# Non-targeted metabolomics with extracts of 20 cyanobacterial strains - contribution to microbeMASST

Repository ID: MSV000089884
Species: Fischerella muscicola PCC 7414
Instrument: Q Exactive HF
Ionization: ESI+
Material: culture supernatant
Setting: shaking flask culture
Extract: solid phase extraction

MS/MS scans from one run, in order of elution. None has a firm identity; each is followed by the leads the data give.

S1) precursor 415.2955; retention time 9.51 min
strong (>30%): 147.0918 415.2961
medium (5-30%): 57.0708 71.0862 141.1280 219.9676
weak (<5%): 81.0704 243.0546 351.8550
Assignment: Ranked ion formulas (unconfirmed): C25H39N2O3+ 0.56. If right, neutral C25H38N2O3, [M+H]+. Assuming C25H39N2O3+: main product ions: 147.0918 C9H11N2+, 141.1280 C9H17O+, 81.0704 C6H9+, 71.0862 C5H11+, 57.0708 C4H9+.

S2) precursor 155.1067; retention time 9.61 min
strong (>30%): 72.9378 95.0861 [C7H11+ loss of C2H4O2] 97.0652 [C6H9O+ loss of C3H6O] 99.0445 [C5H7O2+ loss of C4H8] 113.9640 131.9742 155.1067 [C9H15O2+ (precursor)]
medium (5-30%): 67.0547 [C5H7+ loss of C4H8O2] 69.0706 [C5H9+ loss of C4H6O2] 71.0497 [C4H7O+ loss of C5H8O] 79.0548 [C6H7+ loss of C3H8O2] 85.0654 [C5H9O+ loss of C4H6O] 90.9482 93.0704 [C7H9+ loss of C2H6O2] 95.0494 [C6H7O+ loss of C3H8O] 109.0650 [C7H9O+ loss of C2H6O] 109.1014 [C8H13+ loss of CH2O2] 137.0961 [C9H13O+ loss of H2O]
Assignment: C9H15O2+; most likely C9H14O2 as [M+H]+. No structure assigned. Estimated probability 0.84.

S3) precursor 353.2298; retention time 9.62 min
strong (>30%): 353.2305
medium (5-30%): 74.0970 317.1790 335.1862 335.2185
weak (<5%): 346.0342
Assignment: Tentative composition C18H34NaO5+. Another ion of the same compound would help confirm this.

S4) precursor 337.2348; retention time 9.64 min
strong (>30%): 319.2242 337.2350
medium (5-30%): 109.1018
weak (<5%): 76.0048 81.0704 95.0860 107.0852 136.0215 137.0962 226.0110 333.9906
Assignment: C18H34NaO4+; most likely C18H34O4 as [M+Na]+. No structure assigned.

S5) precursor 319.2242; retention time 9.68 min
strong (>30%): 319.2246 [C18H32NaO3+ (precursor)]
medium (5-30%): 69.0704 [C5H9+] 81.0704 [C6H9+] 95.0860 [C7H11+] 107.0863 [C8H11+] 109.1017 [C8H13+] 121.1012 [C9H13+] 123.0442 [C7H7O2+] 123.1170 [C9H15+] 135.1170 [C10H15+] 218.0881 301.2135
weak (<5%): 85.0653 [C5H9O+] 93.0700 [C7H9+] 105.0704 [C8H9+] 137.0957 [C9H13O+] 165.0915 [C10H13O2+] 215.1423
Assignment: Ion formula C18H32NaO3+; adduct and structure open. Another ion of the same compound would help confirm this. Estimated probability 0.95.

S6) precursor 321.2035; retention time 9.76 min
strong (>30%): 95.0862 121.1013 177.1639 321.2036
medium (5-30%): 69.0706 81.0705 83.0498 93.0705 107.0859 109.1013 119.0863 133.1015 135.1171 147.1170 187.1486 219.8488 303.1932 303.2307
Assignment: Ranked ion formulas (unconfirmed): C17H30NaO4+ 0.20. Precursor loses H2O to 303.1932. Low-mass fragments fit 135.1171 C10H15+, 121.1013 C9H13+, 119.0863 C9H11+, 109.1013 C8H13+, 107.0859 C8H11+, 95.0862 C7H11+, 93.0705 C7H9+, 83.0498 C5H7O+, 81.0705 C6H9+.

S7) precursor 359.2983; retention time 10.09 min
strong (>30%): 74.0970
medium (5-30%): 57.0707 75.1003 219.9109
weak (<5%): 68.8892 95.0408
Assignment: Tentative composition C20H40NO4+. What was isolated is the M+1 isotope of that ion. Estimated probability 0.88.

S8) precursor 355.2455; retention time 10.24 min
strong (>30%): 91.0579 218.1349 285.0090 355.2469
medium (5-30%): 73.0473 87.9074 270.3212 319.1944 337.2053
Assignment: Likely siloxane background ion. Estimated probability 0.95.

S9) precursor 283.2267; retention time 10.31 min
strong (>30%): 67.0549 [C5H7+] 71.0862 [C5H11+] 81.0705 [C6H9+] 95.0859 [C7H11+] 99.0808 [C6H11O+] 109.1015 [C8H13+] 265.2163 [C17H29O2+ loss of H2O] 268.9776
medium (5-30%): 55.0549 [C4H7+] 69.0705 [C5H9+] 71.0498 [C4H7O+] 93.0704 [C7H9+] 97.1016 [C7H13+] 107.0857 [C8H11+] 121.1017 [C9H13+] 123.1171 [C9H15+] 133.1010 [C10H13+] 247.2060 [C17H27O+ loss of 2 H2O]
Assignment: C17H31O3+; most likely C17H30O3 as [M+H]+. No structure assigned. Estimated probability 0.91.

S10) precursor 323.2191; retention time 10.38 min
strong (>30%): 323.2191 [C17H32NaO4+ (precursor)]
medium (5-30%): 52.9751 73.9504 81.0704 [C6H9+] 83.0497 [C5H7O+] 107.0863 [C8H11+] 121.1017 [C9H13+] 133.1018 [C10H13+] 272.0909
Assignment: Tentative composition C17H32NaO4+. Another ion of the same compound would help confirm this. Estimated probability 0.66.

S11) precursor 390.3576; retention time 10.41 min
strong (>30%): 74.0971 [C4H12N+]
medium (5-30%): 57.0706 [C4H9+]
weak (<5%): 131.0963 221.1935 221.8784 303.3383 358.7865
Assignment: Tentative composition C22H48NO4+. Estimated probability 0.89.

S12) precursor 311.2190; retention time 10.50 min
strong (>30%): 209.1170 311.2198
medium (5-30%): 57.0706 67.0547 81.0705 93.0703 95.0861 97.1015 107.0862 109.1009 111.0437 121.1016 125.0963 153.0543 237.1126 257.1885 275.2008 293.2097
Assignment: Precursor loses H2O to 293.2097. Low-mass fragments fit 107.0862 C8H11+, 97.1015 C7H13+, 95.0861 C7H11+, 93.0703 C7H9+, 81.0705 C6H9+, 67.0547 C5H7+.

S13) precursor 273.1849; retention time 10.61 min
strong (>30%): 189.1276 [C13H17O+ loss of C5H8O] 231.1744 [C16H23O+ loss of C2H2O] 273.1860 [C18H25O2+ (precursor)]
medium (5-30%): 69.0705 [C5H9+] 111.0803 [C7H11O+] 119.0491 [C8H7O+] 143.0858 [C11H11+] 145.1010 [C11H13+] 157.1009 [C12H13+] 171.1165 [C13H15+] 173.1317 175.1118 [C12H15O+ loss of C6H10O] 185.0958 [C13H13O+ loss of C5H12O] 191.1423 213.1627 215.1428 [C15H19O+ loss of C3H6O] 217.1221 [C14H17O2+ loss of C4H8] 255.1739
Assignment: C18H25O2+; most likely C18H24O2 as [M+H]+. No structure assigned. Estimated probability 0.72.
Ranked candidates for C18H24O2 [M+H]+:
4-oxo-beta-apo-13-carotenone, CC(=O)C=CC=C(C)C=CC1=C(C)C(=O)CCC1(C)C: 30%
not listed: 70%

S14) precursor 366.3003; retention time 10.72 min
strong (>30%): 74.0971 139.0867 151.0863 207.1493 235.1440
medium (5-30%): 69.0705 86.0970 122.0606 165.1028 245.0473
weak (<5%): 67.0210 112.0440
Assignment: Ion formula C22H40NO3+; adduct and structure open. This scan alone may not settle the call. Much of the strong signal is not assigned to this ion.

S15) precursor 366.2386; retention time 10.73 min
strong (>30%): 74.0971 [C4H12N+] 207.1493 [C12H19N2O+] 235.1440 [C13H19N2O2+]
medium (5-30%): 69.0706 [C5H9+] 86.0970 [C5H12N+] 132.1023 [C6H14NO2+] 139.0869 [C7H11N2O+] 151.0866 [C8H11N2O+] 165.1022 [C9H13N2O+] 222.8619 235.1197 245.0474 366.2376 [C19H32N3O4+ (precursor)]
weak (<5%): 58.9144
Assignment: C19H32N3O4+; most likely C19H31N3O4 as [M+H]+. No structure assigned. Likely class: Carboxylic acids and derivatives. Estimated probability 0.78.

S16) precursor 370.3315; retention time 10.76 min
strong (>30%): 74.0970 [C4H12N+]
medium (5-30%): 57.0705 [C4H9+] 100.0760 [C5H10NO+] 303.3439 352.1641
weak (<5%): 83.9933
Assignment: C22H44NO3+; most likely C22H43NO3 as [M+H]+. No structure assigned. Estimated probability 0.81.

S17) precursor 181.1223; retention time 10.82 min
strong (>30%): 121.1015 [C9H13+ loss of C2H4O2] 135.1169 [C10H15+ loss of CH2O2] 181.1221 [C11H17O2+ (precursor)]
medium (5-30%): 55.0548 [C4H7+] 67.0548 [C5H7+] 79.0547 [C6H7+] 81.0704 [C6H9+] 83.0866 [C6H11+ loss of C5H6O2] 93.0704 [C7H9+ loss of C4H8O2] 95.0860 [C7H11+ loss of C4H6O2] 97.0649 [C6H9O+ loss of C5H8O] 107.0859 [C8H11+ loss of C3H6O2] 111.0444 [C6H7O2+ loss of C5H10] 111.0808 [C7H11O+ loss of C4H6O] 135.0803 [C9H11O+ loss of C2H6O] 145.1010 [C11H13+ loss of 2 H2O] 153.1270 [C10H17O+ loss of CO] 163.1116 [C11H15O+ loss of H2O]
Assignment: [M+H]+ of C11H16O2, probably Dihydroactinidiolide, CC1(C)CCCC2(C)OC(=O)C=C12. Estimated probability 0.80.
Ranked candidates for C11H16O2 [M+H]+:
Dihydroactinidiolide, CC1(C)CCCC2(C)OC(=O)C=C12: 80%
not listed: 20%

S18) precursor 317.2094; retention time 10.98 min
strong (>30%): 95.0859 [C7H11+] 105.0703 [C8H9+] 119.0493 [C8H7O+] 175.1119 [C12H15O+] 189.1274 [C13H17O+] 191.1430 [C13H19O+] 201.1272 203.1431 [C14H19O+] 215.1435 [C15H19O+] 271.2056 281.1898 299.2003 317.2093 [C18H30NaO3+ (precursor)]
medium (5-30%): 69.0706 [C5H9+] 81.0704 [C6H9+] 109.1015 [C8H13+] 135.0805 [C9H11O+] 253.1951
Assignment: Tentative composition C18H30NaO3+. Another ion of the same compound would help confirm this. Estimated probability 0.67.

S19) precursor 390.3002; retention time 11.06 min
strong (>30%): 74.0970
medium (5-30%): 57.0705 [C4H9+] 299.1995 311.7313 317.2122 [C20H29O3+ loss of C4H11N]
weak (<5%): 53.0429 53.0460 93.9500 176.0749 262.0305
Assignment: Ion formula C24H40NO3+; adduct and structure open. This scan alone may not settle the call. Estimated probability 0.97.

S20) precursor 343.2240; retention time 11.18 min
strong (>30%): 343.2253 [C20H32NaO3+ (precursor)]
medium (5-30%): 69.0701 [C5H9+] 107.0857 [C8H11+] 109.1012 [C8H13+] 118.8711 121.1011 [C9H13+] 142.9780 308.8602 325.2124
Assignment: C20H32NaO3+; most likely C20H32O3 as [M+Na]+. No structure assigned. Another ion of the same compound would help confirm this. Estimated probability 0.77.

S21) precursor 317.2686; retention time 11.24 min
strong (>30%): 57.0704 [C4H9+] 67.0550 [C5H7+] 69.0705 [C5H9+] 71.0862 [C5H11+] 81.0704 [C6H9+] 83.0859 [C6H11+] 89.0316 105.0701 [C8H9+] 107.0861 [C8H11+] 109.1017 [C8H13+] 119.0857 [C9H11+] 123.1173 [C9H15+] 133.1016 [C10H13+] 163.1119 [C11H15O+] 175.1119 224.2851 261.1097 299.1994
Assignment: [M+H]+ of C18H36O4; probably 9,10-Dihydroxystearic acid, CCCCCCCCC(O)C(O)CCCCCCCC(=O)O or a near isomer. Estimated probability 0.76.
Ranked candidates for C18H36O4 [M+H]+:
9,10-Dihydroxystearic acid, CCCCCCCCC(O)C(O)CCCCCCCC(=O)O: 35%
not listed: 65%

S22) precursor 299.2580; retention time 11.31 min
strong (>30%): 57.0706 [C4H9+] 67.0550 [C5H7+] 69.0705 [C5H9+] 71.0861 [C5H11+] 81.0704 [C6H9+] 83.0862 [C6H11+] 95.0860 [C7H11+] 97.1017 [C7H13+] 109.1016 [C8H13+] 123.1171 [C9H15+] 141.1275 [C9H17O+] 155.1431 [C10H19O+] 253.1953
medium (5-30%): 55.0550 [C4H7+] 85.1019 [C6H13+] 107.0859 [C8H11+] 111.1172 [C8H15+] 133.1015 [C10H13+]
Assignment: C18H35O3+; most likely C18H34O3 as [M+H]+. No structure assigned. Estimated probability 0.82.
Ranked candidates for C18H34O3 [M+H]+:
9-Oxooctadecanoic acid, CCCCCCCCCC(=O)CCCCCCCC(=O)O: 30%
10-Oxooctadecanoic acid, CCCCCCCCC(=O)CCCCCCCCC(=O)O: 5%
FA 18:1+1O, CCCCCCCCC1OC1CCCCCCCC(=O)O: 4%
not listed: 61%

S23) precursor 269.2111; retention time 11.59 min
strong (>30%): 57.0706 [C4H9+] 67.0549 [C5H7+] 71.0862 [C5H11+] 81.0704 [C6H9+] 93.0704 [C7H9+] 95.0861 [C7H11+] 121.1014 [C9H13+] 223.2056 [C15H27O+ loss of CH2O2]
medium (5-30%): 55.0550 [C4H7+] 69.0705 [C5H9+] 79.0548 [C6H7+] 83.0860 [C6H11+] 107.0859 [C8H11+] 109.1016 [C8H13+] 141.1273 [C9H17O+] 155.1429 [C10H19O+] 183.1387 [C11H19O2+ loss of C5H10O] 227.2000
Assignment: C16H29O3+; most likely C16H28O3 as [M+H]+. No structure assigned. Estimated probability 0.81.

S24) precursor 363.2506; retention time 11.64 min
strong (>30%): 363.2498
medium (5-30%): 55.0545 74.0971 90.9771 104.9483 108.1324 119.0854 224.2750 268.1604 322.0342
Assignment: Tentative composition C20H36NaO4+. Another ion of the same compound would help confirm this.

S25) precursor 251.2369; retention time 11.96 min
strong (>30%): 57.0340 [C3H5O+] 57.0705 [C4H9+] 67.0547 [C5H7+] 69.0704 [C5H9+] 71.0863 [C5H11+] 81.0704 [C6H9+] 95.0859 [C7H11+] 109.1014 [C8H13+] 169.1585 [C11H21O+ loss of C6H10] 251.2362 [C17H31O+ (precursor)]
medium (5-30%): 55.0548 [C4H7+] 59.0497 [C3H7O+] 83.0860 [C6H11+] 93.0700 [C7H9+] 97.1013 [C7H13+] 121.1013 [C9H13+] 135.1169 [C10H15+] 141.1270 [C9H17O+]
Assignment: C17H31O+; most likely C17H30O as [M+H]+. No structure assigned. Estimated probability 0.85.
Ranked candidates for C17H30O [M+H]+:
CCCCCCCCC(=O)C=CC1CCCCC1 (in silico): 11%
not listed: 89%
